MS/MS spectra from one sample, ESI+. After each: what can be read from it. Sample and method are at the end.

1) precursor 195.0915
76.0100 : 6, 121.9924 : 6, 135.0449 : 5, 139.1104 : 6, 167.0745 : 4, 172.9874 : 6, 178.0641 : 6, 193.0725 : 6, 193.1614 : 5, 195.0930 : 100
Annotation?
Ion formula probably C13H11N2+. It comes off at 3.8 min.

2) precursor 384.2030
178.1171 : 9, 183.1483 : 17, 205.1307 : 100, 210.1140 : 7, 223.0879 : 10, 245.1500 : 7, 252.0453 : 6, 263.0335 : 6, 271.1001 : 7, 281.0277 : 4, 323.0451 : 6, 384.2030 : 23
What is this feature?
No formula scored well. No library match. It comes off at 4.3 min.

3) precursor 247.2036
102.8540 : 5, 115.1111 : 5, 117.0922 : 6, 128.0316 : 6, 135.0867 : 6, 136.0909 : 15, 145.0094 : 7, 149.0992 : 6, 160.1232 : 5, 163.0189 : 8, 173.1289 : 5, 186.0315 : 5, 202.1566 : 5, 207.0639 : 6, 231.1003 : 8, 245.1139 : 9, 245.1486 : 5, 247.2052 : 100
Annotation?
By mass alone: 117.0922 C6H13O2+. No formula scored well. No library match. It comes off at 5.7 min.

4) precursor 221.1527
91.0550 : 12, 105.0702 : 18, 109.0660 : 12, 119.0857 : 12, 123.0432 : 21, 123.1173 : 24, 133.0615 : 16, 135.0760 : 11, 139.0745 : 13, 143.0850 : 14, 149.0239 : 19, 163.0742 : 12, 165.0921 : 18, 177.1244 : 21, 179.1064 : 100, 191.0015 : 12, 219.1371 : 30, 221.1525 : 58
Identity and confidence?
Ion formula probably C14H21O2+. It comes off at 5.8 min.
Peak assignments: 221.1525 C14H21O2+ precursor | 179.1064 C11H15O2+ (C3H6 lost) | 165.0921 C10H13O2+ (C4H8 lost) | 143.0850 C11H11+ (C3H10O2 lost) | 139.0745 C8H11O2+ (C6H10 lost) | 123.1173 C9H15+ (C5H6O2 lost) | 123.0432 C7H7O2+ (C7H14 lost) | 119.0857 C9H11+ | 109.0660 C7H9O+ | 105.0702 C8H9+ | 91.0550 C7H7+

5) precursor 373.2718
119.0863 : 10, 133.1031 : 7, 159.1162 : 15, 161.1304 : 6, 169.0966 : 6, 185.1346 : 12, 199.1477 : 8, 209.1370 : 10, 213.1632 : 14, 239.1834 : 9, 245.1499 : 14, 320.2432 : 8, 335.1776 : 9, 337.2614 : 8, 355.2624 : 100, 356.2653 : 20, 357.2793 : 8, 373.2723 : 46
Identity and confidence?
Ion formula probably C24H37O3+. Class: Steroids and steroid derivatives. It comes off at 6.2 min.
Peak assignments: 373.2723 C24H37O3+ precursor | 355.2624 C24H35O2+ (H2O lost) | 213.1632 C16H21+ | 199.1477 C15H19+ | 159.1162 C12H15+ | 119.0863 C9H11+

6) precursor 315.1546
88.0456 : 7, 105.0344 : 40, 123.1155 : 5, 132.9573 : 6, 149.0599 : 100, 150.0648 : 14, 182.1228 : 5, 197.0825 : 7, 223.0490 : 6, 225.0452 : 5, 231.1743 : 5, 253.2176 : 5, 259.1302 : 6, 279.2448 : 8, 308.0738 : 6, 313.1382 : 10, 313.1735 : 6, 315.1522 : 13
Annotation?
Ion formula probably C17H24NaO4+. It comes off at 7.0 min.
Chance of each structure for C17H24O4 [M+Na]+: 2-octanoyloxyethyl benzoate, CCCCCCCC(=O)OCCOC(=O)c1ccccc1 36% | 2-(2-ethylhexanoyloxy)ethyl benzoate, CCCCC(CC)C(=O)OCCOC(=O)c1ccccc1 5% | none of these 59%
Peak assignments: 259.1302 C14H20NaO3+ (C3H4O lost) | 197.0825 C10H13O4+ | 149.0599 C9H9O2+ | 105.0344 C7H5O+

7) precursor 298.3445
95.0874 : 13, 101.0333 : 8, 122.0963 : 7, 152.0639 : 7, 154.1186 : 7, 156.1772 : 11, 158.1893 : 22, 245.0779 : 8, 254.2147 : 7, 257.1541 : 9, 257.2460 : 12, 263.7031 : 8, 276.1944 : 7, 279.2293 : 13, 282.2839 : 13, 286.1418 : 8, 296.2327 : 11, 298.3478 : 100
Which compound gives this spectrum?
Ion formula probably C20H44N+. A better scan would help confirm this. It comes off at 7.8 min.

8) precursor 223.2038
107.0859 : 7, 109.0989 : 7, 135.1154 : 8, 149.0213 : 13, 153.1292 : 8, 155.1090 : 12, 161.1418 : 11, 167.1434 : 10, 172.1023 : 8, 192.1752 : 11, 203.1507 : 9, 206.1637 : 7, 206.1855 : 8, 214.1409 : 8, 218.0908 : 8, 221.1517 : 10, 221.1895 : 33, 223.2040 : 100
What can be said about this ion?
No formula scored well. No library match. It comes off at 8.0 min.

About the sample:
Organism or sample type: Tunicata
Acquired on: Bruker Maxis qTOF
Preparation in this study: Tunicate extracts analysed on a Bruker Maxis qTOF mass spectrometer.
Study design: Extracts of South African tunicates were profiled by LC-MS/MS for molecular networking. The runs are individual collected specimens with no designed comparison.
Setting: South Africa marine collection
Method: Bruker Maxis qTOF
Material: tunicate extract
Data set: South African Tunicate Collection
Accession: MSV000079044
